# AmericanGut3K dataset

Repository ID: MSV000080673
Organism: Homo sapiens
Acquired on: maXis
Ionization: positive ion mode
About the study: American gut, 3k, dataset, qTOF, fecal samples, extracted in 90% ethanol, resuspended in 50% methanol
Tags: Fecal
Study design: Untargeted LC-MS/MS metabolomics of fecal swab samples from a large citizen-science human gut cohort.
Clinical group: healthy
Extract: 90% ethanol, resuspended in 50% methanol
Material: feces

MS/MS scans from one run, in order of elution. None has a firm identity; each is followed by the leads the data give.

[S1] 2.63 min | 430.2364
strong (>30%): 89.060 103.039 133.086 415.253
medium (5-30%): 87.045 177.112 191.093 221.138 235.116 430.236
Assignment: Fragments with one fitting formula: 103.039 C4H7O3+, 89.060 C4H9O2+, 87.045 C4H7O2+.

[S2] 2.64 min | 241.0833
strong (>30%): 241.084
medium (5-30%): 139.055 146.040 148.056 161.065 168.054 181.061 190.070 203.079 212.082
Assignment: Precursor loses C2H4O2 to 181.061.

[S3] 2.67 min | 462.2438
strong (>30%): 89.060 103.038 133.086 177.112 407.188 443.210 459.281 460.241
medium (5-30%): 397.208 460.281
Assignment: Fragments with one fitting formula: 103.038 C4H7O3+, 89.060 C4H9O2+.

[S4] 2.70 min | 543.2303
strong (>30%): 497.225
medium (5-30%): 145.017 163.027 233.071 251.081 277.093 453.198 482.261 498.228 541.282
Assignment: Precursor loses CH2O2 to 497.225.

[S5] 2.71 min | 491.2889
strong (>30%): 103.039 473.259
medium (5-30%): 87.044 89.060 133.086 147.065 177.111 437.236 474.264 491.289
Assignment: Best ion formula, uncertain: C28H44O5P+. This spectrum alone may not be enough to confirm it.

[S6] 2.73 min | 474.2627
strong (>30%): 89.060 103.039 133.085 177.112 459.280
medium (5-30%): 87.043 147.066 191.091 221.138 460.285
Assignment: Fragments with one fitting formula: 103.039 C4H7O3+, 89.060 C4H9O2+, 87.043 C4H7O2+.

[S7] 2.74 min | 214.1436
strong (>30%): 126.091 [C7H12NO+] 214.144 [C11H20NO3+ (precursor)]
medium (5-30%): 83.085 [C6H11+] 84.088 154.130 178.120 192.017 196.130 200.095
weak (<5%): 179.104
Assignment: Ion formula C11H20NO3+; adduct and structure open. This scan alone may not settle the call. (p = 0.98)

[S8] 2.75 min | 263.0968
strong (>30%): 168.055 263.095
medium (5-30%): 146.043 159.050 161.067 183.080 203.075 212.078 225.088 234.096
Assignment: Precursor loses C2H4O2 to 203.075.

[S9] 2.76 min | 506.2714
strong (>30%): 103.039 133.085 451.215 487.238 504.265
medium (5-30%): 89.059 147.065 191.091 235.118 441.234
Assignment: Fragments with one fitting formula: 103.039 C4H7O3+, 89.059 C4H9O2+.

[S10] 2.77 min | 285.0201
strong (>30%): 156.012 [C6H6NO2S+ from *S(=O)(=O)c1ccc(N)cc1] 285.018 [C10H10ClN4O2S+ (precursor)]
medium (5-30%): 92.048 108.046 157.015
weak (<5%): 132.012 152.032 190.849 243.143 250.100
Assignment: [M+H]+ of C10H9ClN4O2S, probably Sulfachloropyridazine, Nc1ccc(S(=O)(=O)Nc2ccc(Cl)nn2)cc1. Likely class: Benzene and substituted derivatives. (p = 0.88).
Structure candidates for C10H9ClN4O2S [M+H]+, most likely first: Sulfachloropyridazine, Nc1ccc(S(=O)(=O)Nc2ccc(Cl)nn2)cc1 88%; Sulfaclozine, Nc1ccc(S(=O)(=O)Nc2cncc(Cl)n2)cc1 4%; none of these 8%

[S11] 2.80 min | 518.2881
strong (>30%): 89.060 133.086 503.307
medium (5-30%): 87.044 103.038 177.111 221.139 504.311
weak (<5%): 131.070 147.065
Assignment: Fragments with one fitting formula: 103.038 C4H7O3+, 89.060 C4H9O2+, 87.044 C4H7O2+.

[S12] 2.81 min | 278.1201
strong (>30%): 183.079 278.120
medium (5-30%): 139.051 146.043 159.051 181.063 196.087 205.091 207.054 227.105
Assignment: Not annotated.

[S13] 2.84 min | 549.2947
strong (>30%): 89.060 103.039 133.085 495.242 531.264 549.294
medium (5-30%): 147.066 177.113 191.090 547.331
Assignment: Fragments with one fitting formula: 103.039 C4H7O3+, 89.060 C4H9O2+.

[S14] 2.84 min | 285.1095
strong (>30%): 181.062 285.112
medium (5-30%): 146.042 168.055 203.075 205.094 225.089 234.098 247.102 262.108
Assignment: Precursor loses C2H4O2 to 225.089.

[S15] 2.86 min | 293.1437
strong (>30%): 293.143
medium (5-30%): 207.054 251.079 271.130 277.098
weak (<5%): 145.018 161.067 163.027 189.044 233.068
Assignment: Probably not a sample metabolite as such: calcium adduct ion, CaC15H25O3+. (p = 0.55)
